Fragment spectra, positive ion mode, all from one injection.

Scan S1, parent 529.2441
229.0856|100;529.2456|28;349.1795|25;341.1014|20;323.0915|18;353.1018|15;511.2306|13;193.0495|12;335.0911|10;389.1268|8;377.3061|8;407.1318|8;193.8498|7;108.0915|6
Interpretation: Tentative composition C29H37O9+. A better scan would help confirm this. tR 5.9 min.
Fragment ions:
- m/z 529.2456 precursor
- m/z 511.2306 C29H35O8+ loss of H2O
- m/z 353.1018 C20H17O6+
- m/z 349.1795 C23H25O3+
- m/z 341.1014 C19H17O6+
- m/z 323.0915 C19H15O5+
- m/z 229.0856 C14H13O3+
- m/z 193.0495 C10H9O4+

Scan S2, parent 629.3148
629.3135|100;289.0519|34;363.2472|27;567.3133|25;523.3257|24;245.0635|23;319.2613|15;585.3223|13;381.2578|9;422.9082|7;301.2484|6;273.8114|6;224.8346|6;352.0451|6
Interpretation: Tentative composition C29H50NaO13+. A better scan would help confirm this. tR 5.9 min.
Fragment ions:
- m/z 629.3135 precursor
- m/z 585.3223 C28H50NaO11+ loss of CO2
- m/z 567.3133 C28H48NaO10+ loss of CH2O3
- m/z 523.3257 C27H48NaO8+
- m/z 319.2613 C19H36NaO2+
- m/z 289.0519 C9H14NaO9+
- m/z 245.0635 C8H14NaO7+

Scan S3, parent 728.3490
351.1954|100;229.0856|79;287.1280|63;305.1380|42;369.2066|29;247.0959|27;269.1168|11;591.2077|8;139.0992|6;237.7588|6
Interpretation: Tentative composition C35H54NO15+. tR 5.9 min.
Fragment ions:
- m/z 369.2066 C23H29O4+
- m/z 351.1954 C23H27O3+
- m/z 305.1380 C17H21O5+
- m/z 287.1280 C17H19O4+
- m/z 269.1168 C17H17O3+
- m/z 247.0959 C14H15O4+
- m/z 229.0856 C14H13O3+

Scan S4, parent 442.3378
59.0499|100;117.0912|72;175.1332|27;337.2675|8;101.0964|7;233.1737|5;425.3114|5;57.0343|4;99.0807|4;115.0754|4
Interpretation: Likely PPG (7), CC(O)COC(C)COC(C)COC(C)COC(C)COC(C)COC(C)CO (C21H44O8, [M+NH4]+). Class: Organooxygen compounds. tR 6.2 min.
Fragment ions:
- m/z 425.3114 C21H45O8+ loss of NH3
- m/z 175.1332 C9H19O3+
- m/z 117.0912 C6H13O2+
- m/z 101.0964 C6H13O+
- m/z 99.0807 C6H11O+
- m/z 59.0499 C3H7O+
- m/z 57.0343 C3H5O+
Chance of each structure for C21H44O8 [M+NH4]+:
- PPG (7), CC(O)COC(C)COC(C)COC(C)COC(C)COC(C)COC(C)CO (86%)
- CC(O)COCC(C)OCC(C)OCC(C)OCC(C)OCC(C)OCC(C)O (3%)
- something else (11%)

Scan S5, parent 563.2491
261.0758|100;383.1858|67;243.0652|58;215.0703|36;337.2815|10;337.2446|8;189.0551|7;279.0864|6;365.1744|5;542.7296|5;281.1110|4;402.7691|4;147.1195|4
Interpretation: Tentative composition C29H39O11+. tR 6.6 min.
Fragment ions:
- m/z 383.1858 C23H27O5+
- m/z 365.1744 C23H25O4+
- m/z 279.0864 C14H15O6+
- m/z 261.0758 C14H13O5+
- m/z 243.0652 C14H11O4+
- m/z 215.0703 C13H11O3+
- m/z 189.0551 C11H9O3+

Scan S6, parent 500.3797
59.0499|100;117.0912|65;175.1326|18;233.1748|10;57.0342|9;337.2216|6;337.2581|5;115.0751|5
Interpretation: Likely PPG (8), CC(O)COC(C)COC(C)COC(C)COC(C)COC(C)COC(C)COC(C)CO (C24H50O9, [M+NH4]+). tR 6.7 min.
Fragment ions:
- m/z 337.2581 C17H37O6+ (piece *C(C)OCC(C)OCC(C)OCC(C)OCC(C)OCC(C)O)
- m/z 233.1748 C12H25O4+
- m/z 175.1326 C9H19O3+
- m/z 117.0912 C6H13O2+
- m/z 115.0751 C6H11O2+
- m/z 59.0499 C3H7O+
- m/z 57.0342 C3H5O+
Chance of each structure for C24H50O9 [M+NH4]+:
- PPG (8), CC(O)COC(C)COC(C)COC(C)COC(C)COC(C)COC(C)COC(C)CO (72%)
- CC(O)COC(C)COC(C)COC(C)COCC(C)OCC(C)OCC(C)OCC(C)O (6%)
- something else (22%)

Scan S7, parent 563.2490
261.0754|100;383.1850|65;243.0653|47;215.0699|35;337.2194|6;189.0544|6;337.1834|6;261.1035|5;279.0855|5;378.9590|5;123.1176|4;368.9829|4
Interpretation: Tentative composition C29H39O11+. tR 7.0 min.
Fragment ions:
- m/z 383.1850 C23H27O5+
- m/z 279.0855 C14H15O6+
- m/z 261.0754 C14H13O5+
- m/z 243.0653 C14H11O4+
- m/z 215.0699 C13H11O3+
- m/z 189.0544 C11H9O3+
- m/z 123.1176 C9H15+

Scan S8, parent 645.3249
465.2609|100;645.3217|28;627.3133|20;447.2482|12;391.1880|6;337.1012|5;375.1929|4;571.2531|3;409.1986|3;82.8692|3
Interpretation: Tentative composition C33H50NaO11+. tR 7.2 min.
Fragment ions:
- m/z 645.3217 precursor
- m/z 627.3133 C33H48NaO10+ loss of H2O
- m/z 465.2609 C27H38NaO5+
- m/z 391.1880 C23H28NaO4+
- m/z 375.1929 C23H28NaO3+

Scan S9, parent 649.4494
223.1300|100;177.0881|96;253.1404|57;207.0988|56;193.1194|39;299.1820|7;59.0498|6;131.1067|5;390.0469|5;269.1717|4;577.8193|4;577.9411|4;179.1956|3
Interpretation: By mass alone: 59.0498 C3H7O+. Tentative formulas, best first: C32H66NaO11+ 0.18. tR 7.3 min.

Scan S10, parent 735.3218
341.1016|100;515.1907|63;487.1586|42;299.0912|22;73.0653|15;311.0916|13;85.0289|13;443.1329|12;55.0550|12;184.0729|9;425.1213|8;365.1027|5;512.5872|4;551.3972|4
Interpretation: Tentative formulas, best first: C37H51O15+ 0.73. Top candidate: [M+H]+ of C37H50O15. If C37H51O15+: peaks explained: 515.1907 C27H31O10+, 487.1586 C25H27O10+, 443.1329 C23H23O9+, 425.1213 C23H21O8+, 365.1027 C21H17O6+, 341.1016 C19H17O6+, 311.0916 C18H15O5+, 299.0912 C17H15O5+, 85.0289 C4H5O2+, 73.0653 C4H9O+, 55.0550 C4H7+. tR 7.4 min.

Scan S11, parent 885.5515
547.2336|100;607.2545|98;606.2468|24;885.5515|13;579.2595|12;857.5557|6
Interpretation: [M+H]+ of C55H72N4O6; a weak lead is Pheophytin-b, C=Cc1c(C)c2cc3nc(c4c5[nH]c(cc6nc(cc1[nH]2)C(C=O)=C6CC)c(C)c5C(=O)C4C(=O)OC)C(CCC(=O)OCC=C(C)CCCC(C)CCCC(C)CCCC(C)C)C3C or something close to it. tR 7.7 min.
Fragment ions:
- m/z 885.5515 precursor
- m/z 857.5557 C54H73N4O5+ loss of CO
- m/z 607.2545 C35H35N4O6+
- m/z 606.2468 C35H34N4O6+•
- m/z 579.2595 C34H35N4O5+
- m/z 547.2336 C33H31N4O4+
Chance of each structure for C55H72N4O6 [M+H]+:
- Pheophytin-b, C=Cc1c(C)c2cc3nc(c4c5[nH]c(cc6nc(cc1[nH]2)C(C=O)=C6CC)c(C)c5C(=O)C4C(=O)OC)C(CCC(=O)OCC=C(C)CCCC(C)CCCC(C)CCCC(C)C)C3C (67%)
- something else (33%)

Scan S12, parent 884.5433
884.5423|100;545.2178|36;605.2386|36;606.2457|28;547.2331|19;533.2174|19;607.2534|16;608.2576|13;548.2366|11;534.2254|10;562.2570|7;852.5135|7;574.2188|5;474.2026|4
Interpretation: C55H71N4O6+; most likely C55H70N4O6 as [M+H]+. No structure assigned. What was isolated is the M+1 isotope of that ion. tR 7.8 min.

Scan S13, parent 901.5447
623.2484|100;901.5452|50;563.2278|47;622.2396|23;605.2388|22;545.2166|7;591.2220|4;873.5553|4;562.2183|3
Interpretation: [M+H]+ of C55H72N4O7; a weak lead is C=CC1=C(C)C2=NC1=CC1=NC(=C(CC)C1=CO)C=c1[nH]c3c(c1C)C(=O)C(O)(C(=O)OC)C=3C1=NC(=C2)C(C)C1CCC(=O)OCC=C(C)CCCC(C)CCCC(C)CCCC(C)C or something close to it. tR 8.0 min.
Fragment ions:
- m/z 901.5452 precursor
- m/z 623.2484 C35H35N4O7+
- m/z 622.2396 C35H34N4O7+•
- m/z 605.2388 C35H33N4O6+
- m/z 591.2220 C34H31N4O6+
- m/z 563.2278 C33H31N4O5+
Chance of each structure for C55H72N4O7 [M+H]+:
- C=CC1=C(C)C2=NC1=CC1=NC(=C(CC)C1=CO)C=c1[nH]c3c(c1C)C(=O)C(O)(C(=O)OC)C=3C1=NC(=C2)C(C)C1CCC(=O)OCC=C(C)CCCC(C)CCCC(C)CCCC(C)C (51%)
- something else (49%)

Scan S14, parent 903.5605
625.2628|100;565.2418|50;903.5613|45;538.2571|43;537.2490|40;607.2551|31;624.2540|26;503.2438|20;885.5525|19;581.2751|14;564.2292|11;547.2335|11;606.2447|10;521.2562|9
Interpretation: Tentative composition C55H75N4O7+. Class: Tetrapyrroles and derivatives. tR 8.1 min.
Fragment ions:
- m/z 903.5613 precursor
- m/z 885.5525 C55H73N4O6+ loss of H2O
- m/z 607.2551 C35H35N4O6+
- m/z 606.2447 C35H34N4O6+•
- m/z 581.2751 C34H37N4O5+
- m/z 547.2335 C33H31N4O4+
- m/z 537.2490 C32H33N4O4+

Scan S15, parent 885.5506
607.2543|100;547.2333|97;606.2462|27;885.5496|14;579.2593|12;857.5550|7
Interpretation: [M+H]+ of C55H72N4O6; a weak lead is Pheophytin-b, C=Cc1c(C)c2cc3nc(c4c5[nH]c(cc6nc(cc1[nH]2)C(C=O)=C6CC)c(C)c5C(=O)C4C(=O)OC)C(CCC(=O)OCC=C(C)CCCC(C)CCCC(C)CCCC(C)C)C3C or something close to it. tR 8.2 min.
Fragment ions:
- m/z 885.5496 precursor
- m/z 857.5550 C54H73N4O5+ loss of CO
- m/z 607.2543 C35H35N4O6+
- m/z 606.2462 C35H34N4O6+•
- m/z 579.2593 C34H35N4O5+
- m/z 547.2333 C33H31N4O4+
Chance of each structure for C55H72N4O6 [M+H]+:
- Pheophytin-b, C=Cc1c(C)c2cc3nc(c4c5[nH]c(cc6nc(cc1[nH]2)C(C=O)=C6CC)c(C)c5C(=O)C4C(=O)OC)C(CCC(=O)OCC=C(C)CCCC(C)CCCC(C)CCCC(C)C)C3C (67%)
- something else (33%)

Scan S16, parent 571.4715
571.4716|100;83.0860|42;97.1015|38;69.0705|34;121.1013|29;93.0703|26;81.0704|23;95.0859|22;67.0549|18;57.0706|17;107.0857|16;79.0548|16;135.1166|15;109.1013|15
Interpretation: Tentative composition C37H63O4+. tR 8.2 min.
Fragment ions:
- m/z 571.4716 precursor
- m/z 135.1166 C10H15+
- m/z 121.1013 C9H13+
- m/z 109.1013 C8H13+
- m/z 107.0857 C8H11+
- m/z 97.1015 C7H13+
- m/z 95.0859 C7H11+
- m/z 93.0703 C7H9+
- m/z 83.0860 C6H11+
- m/z 81.0704 C6H9+
- m/z 79.0548 C6H7+
- m/z 69.0705 C5H9+
- m/z 67.0549 C5H7+
- m/z 57.0706 C4H9+

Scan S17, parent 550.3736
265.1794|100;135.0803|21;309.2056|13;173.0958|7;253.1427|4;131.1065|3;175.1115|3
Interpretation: [M+NH4]+ of C31H48O7; best candidate, uncertain: CCCCOCCOCC(O)COc1ccc(C(C)(C)c2ccc(OCC(O)COCCCC)cc2)cc1. Class: Benzene and substituted derivatives. tR 8.3 min.
Fragment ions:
- m/z 309.2056 C18H29O4+
- m/z 265.1794 C16H25O3+
- m/z 173.0958 C12H13O+
- m/z 135.0803 C9H11O+
Chance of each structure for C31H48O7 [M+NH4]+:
- CCCCOCCOCC(O)COc1ccc(C(C)(C)c2ccc(OCC(O)COCCCC)cc2)cc1 (65%)
- CC(C)COCCOCC(O)COc1ccc(C(C)(C)c2ccc(OCC(O)COCC(C)C)cc2)cc1 (in silico) (3%)
- something else (32%)

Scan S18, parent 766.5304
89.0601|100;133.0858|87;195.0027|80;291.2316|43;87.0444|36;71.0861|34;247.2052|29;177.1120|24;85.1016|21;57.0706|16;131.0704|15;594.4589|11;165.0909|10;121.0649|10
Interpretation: [M+NH4]+ of C39H72O13; a weak lead is CCCCCCCCCc1ccc(OCCOCCOCCOCCOCCOCCOCCOCCOCCOCCOCCOCCO)cc1 or something close to it. tR 8.4 min.
Fragment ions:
- m/z 594.4589 C31H64NO9+
- m/z 291.2316 C19H31O2+
- m/z 247.2052 C17H27O+
- m/z 177.1120 C8H17O4+
- m/z 165.0909 C10H13O2+
- m/z 133.0858 C6H13O3+
- m/z 131.0704 C6H11O3+
- m/z 121.0649 C8H9O+
- m/z 89.0601 C4H9O2+
- m/z 87.0444 C4H7O2+
- m/z 85.1016 C6H13+
- m/z 71.0861 C5H11+
- m/z 57.0706 C4H9+
Chance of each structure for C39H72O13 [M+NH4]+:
- CCCCCCCCCc1ccc(OCCOCCOCCOCCOCCOCCOCCOCCOCCOCCOCCOCCO)cc1 (33%)
- CCCCCCC(C)(C)c1ccc(OCCOCCOCCOCCOCCOCCOCCOCCOCCOCCOCCOCCO)cc1 (4%)
- something else (63%)

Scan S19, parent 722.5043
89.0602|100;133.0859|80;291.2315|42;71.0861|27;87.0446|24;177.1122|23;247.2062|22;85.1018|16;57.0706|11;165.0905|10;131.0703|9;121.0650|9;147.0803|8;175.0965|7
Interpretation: [M+NH4]+ of C37H68O12; a weak lead is CCCCCCCCCc1ccc(OCCOCCOCCOCCOCCOCCOCCOCCOCCOCCOCCO)cc1 or something close to it. tR 8.4 min.
Fragment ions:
- m/z 291.2315 C19H31O2+
- m/z 247.2062 C17H27O+
- m/z 177.1122 C8H17O4+
- m/z 175.0965 C8H15O4+
- m/z 165.0905 C10H13O2+
- m/z 147.0803 C10H11O+
- m/z 133.0859 C6H13O3+
- m/z 131.0703 C6H11O3+
- m/z 121.0650 C8H9O+
- m/z 89.0602 C4H9O2+
- m/z 87.0446 C4H7O2+
- m/z 85.1018 C6H13+
- m/z 71.0861 C5H11+
- m/z 57.0706 C4H9+
Chance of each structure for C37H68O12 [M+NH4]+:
- CCCCCCCCCc1ccc(OCCOCCOCCOCCOCCOCCOCCOCCOCCOCCOCCO)cc1 (37%)
- CCCCCCC(C)(C)c1ccc(OCCOCCOCCOCCOCCOCCOCCOCCOCCOCCOCCO)cc1 (11%)
- CCC(C)CCC(CC)c1ccc(OCCOCCOCCOCCOCCOCCOCCOCCOCCOCCOCCO)cc1 (6%)
- something else (46%)

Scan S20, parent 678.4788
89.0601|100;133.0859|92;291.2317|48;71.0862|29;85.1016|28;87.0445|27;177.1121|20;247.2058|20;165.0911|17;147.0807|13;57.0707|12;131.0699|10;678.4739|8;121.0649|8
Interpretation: [M+NH4]+ of C35H64O11; a weak lead is CC(C)CCCCCCc1ccc(OCCOCCOCCOCCOCCOCCOCCOCCOCCOCCO)cc1 or something close to it. tR 8.5 min.
Fragment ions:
- m/z 678.4739 precursor
- m/z 291.2317 C19H31O2+
- m/z 247.2058 C17H27O+
- m/z 177.1121 C8H17O4+
- m/z 165.0911 C10H13O2+
- m/z 147.0807 C10H11O+
- m/z 133.0859 C6H13O3+
- m/z 131.0699 C6H11O3+
- m/z 121.0649 C8H9O+
- m/z 89.0601 C4H9O2+
- m/z 87.0445 C4H7O2+
- m/z 85.1016 C6H13+
- m/z 71.0862 C5H11+
- m/z 57.0707 C4H9+
Chance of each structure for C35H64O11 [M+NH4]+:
- CCCCCCCCCc1ccc(OCCOCCOCCOCCOCCOCCOCCOCCOCCOCCO)cc1 (29%)
- CCCCCCC(C)(C)c1ccc(OCCOCCOCCOCCOCCOCCOCCOCCOCCOCCO)cc1 (14%)
- CC(C)C(C)CC(C)(C)c1ccc(OCCOCCOCCOCCOCCOCCOCCOCCOCCOCCO)cc1 (6%)
- CC(C)CCCCCCc1ccc(OCCOCCOCCOCCOCCOCCOCCOCCOCCOCCO)cc1 (3%)
- something else (48%)

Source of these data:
Source: Peperomia obtusifolia
Mass spectrometer: Orbitrap Fusion
Sample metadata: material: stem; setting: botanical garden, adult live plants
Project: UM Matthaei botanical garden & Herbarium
